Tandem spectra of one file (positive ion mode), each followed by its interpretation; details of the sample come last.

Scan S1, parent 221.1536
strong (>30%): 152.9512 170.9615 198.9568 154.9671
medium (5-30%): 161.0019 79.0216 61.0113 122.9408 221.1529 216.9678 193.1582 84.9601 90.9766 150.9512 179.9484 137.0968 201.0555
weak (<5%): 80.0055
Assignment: Best ion formula, uncertain: C14H21O2+. This spectrum alone may not be enough to confirm it. Much of the strong signal is not assigned to this ion. It comes off at 5.1 min.

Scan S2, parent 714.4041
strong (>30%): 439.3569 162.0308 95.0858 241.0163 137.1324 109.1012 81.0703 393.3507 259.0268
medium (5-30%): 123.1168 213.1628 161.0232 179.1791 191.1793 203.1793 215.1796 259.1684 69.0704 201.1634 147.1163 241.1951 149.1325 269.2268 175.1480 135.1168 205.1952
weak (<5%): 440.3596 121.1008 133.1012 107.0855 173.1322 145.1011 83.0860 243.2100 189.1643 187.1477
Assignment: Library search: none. Candidate ion formulas, none certain: C36H60NO13+, score 0.18. By mass alone: 149.1325 C11H17+, 147.1163 C11H15+, 137.1324 C10H17+, 135.1168 C10H15+, 123.1168 C9H15+, 109.1012 C8H13+, 95.0858 C7H11+, 81.0703 C6H9+, 69.0704 C5H9+. It comes off at 5.2 min.

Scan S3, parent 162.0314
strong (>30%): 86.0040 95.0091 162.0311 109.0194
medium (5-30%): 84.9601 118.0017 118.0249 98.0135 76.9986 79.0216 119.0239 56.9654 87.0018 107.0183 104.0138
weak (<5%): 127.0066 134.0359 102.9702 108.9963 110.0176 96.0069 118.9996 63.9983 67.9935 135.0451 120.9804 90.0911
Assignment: Reads as calcium adduct ion (CaC4H9N3Na+). (p = 0.59). It comes off at 5.2 min.

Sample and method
Acquired on: LTQ Orbitrap
This injection: method: pos ionization mode, LTQ Orbitrap; run type: standard; material: pure plant-derived natural compound
Dataset: MSMS-Chooser-[PF017796-01]
MassIVE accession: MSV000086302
